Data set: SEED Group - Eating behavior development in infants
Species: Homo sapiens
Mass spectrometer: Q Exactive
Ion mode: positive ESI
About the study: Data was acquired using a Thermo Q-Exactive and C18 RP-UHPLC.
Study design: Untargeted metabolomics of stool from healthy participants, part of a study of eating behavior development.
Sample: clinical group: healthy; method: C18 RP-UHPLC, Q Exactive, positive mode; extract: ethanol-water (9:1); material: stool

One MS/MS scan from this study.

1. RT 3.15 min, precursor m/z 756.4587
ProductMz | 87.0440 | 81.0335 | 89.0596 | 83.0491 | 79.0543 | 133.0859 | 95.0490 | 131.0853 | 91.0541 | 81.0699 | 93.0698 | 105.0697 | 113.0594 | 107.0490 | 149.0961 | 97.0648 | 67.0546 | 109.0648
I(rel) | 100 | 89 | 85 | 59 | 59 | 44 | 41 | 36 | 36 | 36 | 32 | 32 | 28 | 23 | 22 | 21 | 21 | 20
assignment | C4H7O2+ | C5H5O+ | C4H9O2+ | C5H7O+ | C6H7+ | - | C6H7O+ | C10H11+ | C7H7+ | C6H9+ | C7H9+ | C8H9+ | C6H9O2+ | C7H7O+ | C10H13O+ | C6H9O+ | C5H7+ | C7H9O+
Which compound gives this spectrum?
Best ion formula, uncertain: C32H70NO18+. This ion alone may not settle the call.
